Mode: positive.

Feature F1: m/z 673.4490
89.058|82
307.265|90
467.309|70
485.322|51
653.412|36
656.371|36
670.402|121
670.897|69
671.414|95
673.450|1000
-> Fragments with one fitting formula: 89.058 C4H9O2+. Often a marker: 89.058 (polyethylene glycol unit); isomers are possible. No formula scored well. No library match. Observed at 360 s.

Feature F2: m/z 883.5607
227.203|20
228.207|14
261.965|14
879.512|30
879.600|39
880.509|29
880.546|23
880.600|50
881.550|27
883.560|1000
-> Ion formula probably C42H84NaO17+. This ion alone may not settle the call. Observed at 363 s.

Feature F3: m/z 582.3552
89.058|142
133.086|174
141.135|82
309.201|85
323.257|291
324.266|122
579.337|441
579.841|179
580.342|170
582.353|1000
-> Fragments with one fitting formula: 133.086 C6H13O3+. Often a marker: 133.086 (polyethylene glycol unit); isomers are possible. No formula scored well. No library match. Observed at 354 s.

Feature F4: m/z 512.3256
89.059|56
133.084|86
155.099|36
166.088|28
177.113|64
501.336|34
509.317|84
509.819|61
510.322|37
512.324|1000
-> Fragments with one fitting formula: 89.059 C4H9O2+. Often a marker: 89.059 (polyethylene glycol unit); isomers are possible. No formula scored well. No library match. Observed at 378 s.

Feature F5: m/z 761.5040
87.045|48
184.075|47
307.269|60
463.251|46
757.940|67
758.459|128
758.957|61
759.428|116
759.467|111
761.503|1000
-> No formula scored well. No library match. Observed at 359 s.

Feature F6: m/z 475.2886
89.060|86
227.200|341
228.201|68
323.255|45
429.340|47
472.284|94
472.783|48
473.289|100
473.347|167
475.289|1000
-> Fragments with one fitting formula: 89.060 C4H9O2+. Often a marker: 89.060 (polyethylene glycol unit); isomers are possible. No formula scored well. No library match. Observed at 363 s.

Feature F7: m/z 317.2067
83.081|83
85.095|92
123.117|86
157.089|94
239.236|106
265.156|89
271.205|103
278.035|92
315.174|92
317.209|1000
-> Ion formula probably C18H30NaO3+. A better scan would help confirm this. Observed at 354 s.

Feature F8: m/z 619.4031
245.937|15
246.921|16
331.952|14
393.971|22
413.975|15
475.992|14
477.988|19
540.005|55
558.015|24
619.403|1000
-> Ion formula probably C30H60NaO11+. A better scan would help confirm this. Observed at 366 s.

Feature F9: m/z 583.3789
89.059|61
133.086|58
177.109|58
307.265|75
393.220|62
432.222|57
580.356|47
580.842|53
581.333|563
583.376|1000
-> Fragments with one fitting formula: 133.086 C6H13O3+, 89.059 C4H9O2+. No formula scored well. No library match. Observed at 371 s.

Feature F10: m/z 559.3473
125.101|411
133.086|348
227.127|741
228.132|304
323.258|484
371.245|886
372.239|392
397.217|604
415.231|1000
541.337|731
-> Ion formula probably C29H51O10+. A better scan would help confirm this. Observed at 370 s.

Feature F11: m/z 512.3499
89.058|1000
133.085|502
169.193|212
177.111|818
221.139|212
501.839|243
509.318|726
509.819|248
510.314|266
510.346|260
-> No formula scored well. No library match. Observed at 378 s.

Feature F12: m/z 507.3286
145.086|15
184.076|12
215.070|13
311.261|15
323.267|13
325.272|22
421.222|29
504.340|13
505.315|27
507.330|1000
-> Fragments with one fitting formula: 145.086 C7H13O3+. No formula scored well. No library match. Observed at 374 s.

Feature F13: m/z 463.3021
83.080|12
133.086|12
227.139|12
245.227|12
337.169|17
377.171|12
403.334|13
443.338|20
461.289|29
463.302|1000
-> Ion formula probably C25H44NaO6+. This ion alone may not settle the call. Observed at 376 s.

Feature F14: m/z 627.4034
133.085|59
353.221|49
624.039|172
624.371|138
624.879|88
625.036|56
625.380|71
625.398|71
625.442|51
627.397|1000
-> No formula scored well. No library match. Observed at 371 s.

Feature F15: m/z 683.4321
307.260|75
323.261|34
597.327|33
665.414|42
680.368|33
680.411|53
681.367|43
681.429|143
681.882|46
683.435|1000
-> Ion formula probably C37H63O11+. A better scan would help confirm this. Observed at 371 s.

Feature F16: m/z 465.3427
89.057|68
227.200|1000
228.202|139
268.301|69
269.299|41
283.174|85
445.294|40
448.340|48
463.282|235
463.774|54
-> Likely formula C24H48O8 ([M+H]+, ion C24H49O8+). Observed at 368 s.
Fragment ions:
  227.200 = C14H27O2+
  283.174 = C12H27O7+ (C12H22O lost)
Ranked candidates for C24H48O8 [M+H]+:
  CCCCCCCCCCCC(=O)OCCOCCOCCOCCOCCOCCO (0.38)
  C=C(COCCOCCOCCOCCOCCO)OCOCCCCCCCCCC (0.04)
  other (0.58)

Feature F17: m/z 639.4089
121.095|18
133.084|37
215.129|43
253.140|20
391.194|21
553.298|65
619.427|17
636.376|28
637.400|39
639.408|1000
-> [M+Na]+ of C33H60O10; a weak lead is Nonoxynol-9, CCCCCCCCCc1ccc(OCCOCCOCCOCCOCCOCCOCCOCCOCCO)cc1 or something close to it. A better scan would help confirm this. Observed at 373 s.
Fragment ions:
  253.140 = C12H22NaO4+
  553.298 = C27H46NaO10+ (C6H14 lost)
Ranked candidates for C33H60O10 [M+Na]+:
  Nonoxynol-9, CCCCCCCCCc1ccc(OCCOCCOCCOCCOCCOCCOCCOCCOCCO)cc1 (0.22)
  other (0.78)

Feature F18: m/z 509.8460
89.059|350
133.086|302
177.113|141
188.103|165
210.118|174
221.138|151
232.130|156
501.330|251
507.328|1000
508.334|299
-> Fragments with one fitting formula: 133.086 C6H13O3+, 89.059 C4H9O2+. Often a marker: 133.086 (polyethylene glycol unit), 89.059 (polyethylene glycol unit); isomers are possible. No formula scored well. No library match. Observed at 379 s.

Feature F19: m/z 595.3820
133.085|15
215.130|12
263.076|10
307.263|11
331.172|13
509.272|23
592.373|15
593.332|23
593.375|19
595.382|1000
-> Ion formula probably C33H55O9+. A better scan would help confirm this. Observed at 374 s.

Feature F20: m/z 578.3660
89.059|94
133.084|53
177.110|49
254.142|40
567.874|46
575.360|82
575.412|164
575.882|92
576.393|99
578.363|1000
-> Fragments with one fitting formula: 89.059 C4H9O2+. Often a marker: 89.059 (polyethylene glycol unit); isomers are possible. No formula scored well. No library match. Observed at 377 s.

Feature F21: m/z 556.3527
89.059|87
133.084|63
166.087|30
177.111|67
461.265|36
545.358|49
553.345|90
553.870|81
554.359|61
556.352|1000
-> Fragments with one fitting formula: 89.059 C4H9O2+. Often a marker: 89.059 (polyethylene glycol unit); isomers are possible. No formula scored well. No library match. Observed at 378 s.

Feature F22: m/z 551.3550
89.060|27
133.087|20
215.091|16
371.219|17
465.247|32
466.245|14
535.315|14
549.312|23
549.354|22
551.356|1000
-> Ion formula probably C29H52NaO8+. This ion alone may not settle the call. Observed at 374 s.

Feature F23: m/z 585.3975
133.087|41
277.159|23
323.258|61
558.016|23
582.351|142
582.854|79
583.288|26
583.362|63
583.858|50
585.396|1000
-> No formula scored well. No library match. Observed at 356 s.

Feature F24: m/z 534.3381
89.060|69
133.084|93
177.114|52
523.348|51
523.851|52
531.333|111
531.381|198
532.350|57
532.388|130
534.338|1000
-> Fragments with one fitting formula: 89.060 C4H9O2+. Often a marker: 89.060 (polyethylene glycol unit); isomers are possible. No formula scored well. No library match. Observed at 379 s.

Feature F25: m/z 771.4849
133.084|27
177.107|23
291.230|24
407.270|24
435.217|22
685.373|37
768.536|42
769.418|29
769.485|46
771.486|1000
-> Ion formula probably C41H71O13+. A better scan would help confirm this. Observed at 372 s.

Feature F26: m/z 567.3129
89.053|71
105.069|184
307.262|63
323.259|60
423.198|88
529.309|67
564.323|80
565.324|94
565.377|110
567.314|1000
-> Ion formula C28H48NaO10+; adduct and structure open. This ion alone may not settle the call. Observed at 358 s.

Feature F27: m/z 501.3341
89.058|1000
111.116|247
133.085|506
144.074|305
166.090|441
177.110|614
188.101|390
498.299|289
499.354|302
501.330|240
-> Fragments with one fitting formula: 111.116 C8H15+. No formula scored well. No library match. Observed at 379 s.

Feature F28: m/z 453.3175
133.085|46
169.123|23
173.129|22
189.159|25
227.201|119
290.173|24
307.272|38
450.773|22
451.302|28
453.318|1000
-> [M+Na]+ of C24H46O6; a weak lead is Sorbitan stearate, CCCCCCCCCCCCCCCCCC(=O)OCC(O)C1OCC(O)C1O or something close to it. Observed at 362 s.

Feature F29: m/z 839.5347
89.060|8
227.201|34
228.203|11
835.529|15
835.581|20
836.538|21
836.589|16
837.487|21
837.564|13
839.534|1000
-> Ion formula probably C40H80NaO16+. This ion alone may not settle the call. Observed at 364 s.

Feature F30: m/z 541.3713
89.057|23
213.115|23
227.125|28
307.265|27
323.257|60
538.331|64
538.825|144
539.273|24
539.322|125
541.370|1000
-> No formula scored well. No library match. Observed at 357 s.

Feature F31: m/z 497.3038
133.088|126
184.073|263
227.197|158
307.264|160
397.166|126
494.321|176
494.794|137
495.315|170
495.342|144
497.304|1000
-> No formula scored well. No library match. Observed at 363 s.

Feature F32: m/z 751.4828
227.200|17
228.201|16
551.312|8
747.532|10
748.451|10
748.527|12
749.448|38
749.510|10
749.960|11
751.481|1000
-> Ion formula probably C36H72NaO14+. A better scan would help confirm this. Observed at 364 s.

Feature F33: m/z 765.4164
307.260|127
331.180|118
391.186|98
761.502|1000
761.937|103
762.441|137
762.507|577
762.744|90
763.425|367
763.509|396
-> Ion formula probably C42H62NaO11+. A better scan would help confirm this. Much of the strong signal is not assigned to this ion. Observed at 359 s.

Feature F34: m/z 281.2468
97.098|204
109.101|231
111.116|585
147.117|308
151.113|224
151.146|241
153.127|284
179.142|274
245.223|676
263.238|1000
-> Ion formula C18H33O2+; adduct and structure open. Observed at 353 s.
